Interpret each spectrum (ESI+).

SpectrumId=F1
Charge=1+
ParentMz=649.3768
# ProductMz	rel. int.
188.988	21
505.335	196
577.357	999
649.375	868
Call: Likely formula C30H58O13 ([M+Na]+, ion C30H58NaO13+). Class: Carboxylic acids and derivatives. Confidence 0.84. tR 18.2 min.
Candidates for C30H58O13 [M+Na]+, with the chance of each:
0.12 CCCCCCCCC(=O)OCCOCCOCCOCCOCCOCCOCCOCCOCCOCCC(=O)O
0.88 none of these
Peak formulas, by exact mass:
m/z 649.375 C30H58NaO13+ (precursor)
m/z 577.357 C27H54NaO11+
m/z 505.335 C24H50NaO9+

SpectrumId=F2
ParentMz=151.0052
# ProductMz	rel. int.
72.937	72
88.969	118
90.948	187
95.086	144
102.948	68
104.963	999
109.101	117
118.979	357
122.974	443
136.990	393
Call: Likely inorganic or metal-containing ion. Confidence 0.80. tR 18.2 min.

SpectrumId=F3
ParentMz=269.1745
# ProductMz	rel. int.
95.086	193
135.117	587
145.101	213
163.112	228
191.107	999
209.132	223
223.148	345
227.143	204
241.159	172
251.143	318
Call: Composition C15H25O4+; not identified further. A better scan would help confirm this. Confidence 0.95. tR 18.2 min.
Peak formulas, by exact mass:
m/z 191.107 C12H15O2+
m/z 163.112 C11H15O+
m/z 145.101 C11H13+
m/z 135.117 C10H15+
m/z 95.086 C7H11+

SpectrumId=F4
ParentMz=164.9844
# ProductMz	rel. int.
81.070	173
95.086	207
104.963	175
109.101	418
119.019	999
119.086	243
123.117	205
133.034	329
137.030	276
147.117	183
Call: Neutral losses: C2H4O2 to 104.963. Formula: undetermined. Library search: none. tR 18.2 min.

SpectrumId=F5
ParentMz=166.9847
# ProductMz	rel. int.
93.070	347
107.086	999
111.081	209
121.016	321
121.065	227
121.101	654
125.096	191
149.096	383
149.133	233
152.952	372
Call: Likely inorganic or metal-containing ion. A better scan would help confirm this. Confidence 0.78. tR 18.2 min.

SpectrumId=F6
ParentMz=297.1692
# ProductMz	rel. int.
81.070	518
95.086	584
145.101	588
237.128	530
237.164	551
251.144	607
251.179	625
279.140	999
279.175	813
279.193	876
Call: Best ion formula, uncertain: C16H25O5+. Another ion of the same compound would help confirm this. Confidence 0.56. tR 18.2 min.
Peak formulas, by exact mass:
m/z 145.101 C11H13+
m/z 95.086 C7H11+
m/z 81.070 C6H9+

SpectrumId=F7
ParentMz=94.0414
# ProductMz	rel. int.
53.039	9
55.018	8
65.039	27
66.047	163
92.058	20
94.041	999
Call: Neutral losses: CO to 66.047. By mass alone: 65.039 C5H5+, 53.039 C4H5+. Formula: undetermined. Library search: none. tR 18.2 min.

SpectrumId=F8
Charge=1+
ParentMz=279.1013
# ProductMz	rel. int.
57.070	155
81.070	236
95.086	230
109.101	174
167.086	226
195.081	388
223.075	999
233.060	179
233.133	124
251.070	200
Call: Likely formula C18H14O3 ([M+H]+, ion C18H15O3+). A better scan would help confirm this. Confidence 0.73. tR 18.3 min.
Candidates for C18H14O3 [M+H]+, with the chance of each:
0.25 2-ethoxy-3-phenylnaphthalene-1,4-dione, CCOC1=C(c2ccccc2)C(=O)c2ccccc2C1=O
0.04 2-ethoxy-6-phenylnaphthalene-1,4-dione, CCOC1=CC(=O)c2cc(-c3ccccc3)ccc2C1=O
0.71 none of these
Peak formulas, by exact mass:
m/z 251.070 C16H11O3+
m/z 233.060 C16H9O2+
m/z 223.075 C15H11O2+
m/z 195.081 C14H11O+
m/z 167.086 C13H11+
m/z 81.070 C6H9+

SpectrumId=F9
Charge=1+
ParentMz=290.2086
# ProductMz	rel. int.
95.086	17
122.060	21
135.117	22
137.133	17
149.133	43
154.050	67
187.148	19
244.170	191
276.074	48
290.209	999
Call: Composition C16H29NNaO2+; not identified further. Another ion of the same compound would help confirm this. tR 18.3 min.

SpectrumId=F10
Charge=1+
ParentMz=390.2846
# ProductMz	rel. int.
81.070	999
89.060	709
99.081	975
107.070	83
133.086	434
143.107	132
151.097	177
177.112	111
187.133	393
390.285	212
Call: Tentatively 2,5,8,15,18,21-hexaoxatricyclo[20.4.0.09,14]hexacosane, C1CCC2OCCOCCOC3CCCCC3OCCOCCOC2C1 (C20H36O6, [M+NH4]+). Class: Organooxygen compounds. Confidence 0.53. tR 18.3 min.
Candidates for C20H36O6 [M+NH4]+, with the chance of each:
0.53 2,5,8,15,18,21-hexaoxatricyclo[20.4.0.09,14]hexacosane, C1CCC2OCCOCCOC3CCCCC3OCCOCCOC2C1
0.08 2,5,8,14,17,20-hexaoxatricyclo[19.3.1.19,13]hexacosane, C1CC2CC(C1)OCCOCCOC1CCCC(C1)OCCOCCO2
0.39 none of these
Peak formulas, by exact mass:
m/z 390.285 C20H40NO6+ (precursor)
m/z 187.133 C10H19O3+
m/z 177.112 C8H17O4+
m/z 151.097 C6H15O4+
m/z 143.107 C8H15O2+
m/z 133.086 C6H13O3+
m/z 107.070 C4H11O3+
m/z 99.081 C6H11O+
m/z 89.060 C4H9O2+
m/z 81.070 C6H9+

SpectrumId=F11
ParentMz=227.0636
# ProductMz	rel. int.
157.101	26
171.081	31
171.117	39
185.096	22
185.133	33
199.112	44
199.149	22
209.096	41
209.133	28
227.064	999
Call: Formula: undetermined. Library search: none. tR 18.3 min.

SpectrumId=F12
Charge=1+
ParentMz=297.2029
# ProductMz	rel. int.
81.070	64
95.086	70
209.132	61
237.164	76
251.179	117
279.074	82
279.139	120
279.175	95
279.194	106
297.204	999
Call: Neutral losses: H2O to 279.194. By mass alone: 95.086 C7H11+, 81.070 C6H9+. Formula: undetermined. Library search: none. tR 18.3 min.

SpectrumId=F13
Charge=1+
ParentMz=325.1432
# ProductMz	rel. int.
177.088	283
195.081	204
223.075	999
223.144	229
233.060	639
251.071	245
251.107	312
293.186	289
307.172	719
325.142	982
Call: Formula: undetermined. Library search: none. tR 18.3 min.

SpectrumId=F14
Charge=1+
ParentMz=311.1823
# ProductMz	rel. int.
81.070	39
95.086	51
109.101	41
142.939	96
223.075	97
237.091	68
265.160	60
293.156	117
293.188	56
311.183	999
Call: By mass alone: 109.101 C8H13+, 95.086 C7H11+, 81.070 C6H9+. Formula: undetermined. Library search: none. tR 18.3 min.

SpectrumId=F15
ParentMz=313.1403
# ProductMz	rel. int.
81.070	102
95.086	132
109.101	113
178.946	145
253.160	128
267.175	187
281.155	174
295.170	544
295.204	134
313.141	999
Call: Composition C17H22NaO4+; not identified further. Another ion of the same compound would help confirm this. tR 18.3 min.

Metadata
Instrument: Q Exactive HF
Setting: river, Luxembourg monitoring
Extract: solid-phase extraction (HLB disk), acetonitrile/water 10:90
Method: LC-HRMS Q Exactive HF, positive mode
Material: river surface water
Data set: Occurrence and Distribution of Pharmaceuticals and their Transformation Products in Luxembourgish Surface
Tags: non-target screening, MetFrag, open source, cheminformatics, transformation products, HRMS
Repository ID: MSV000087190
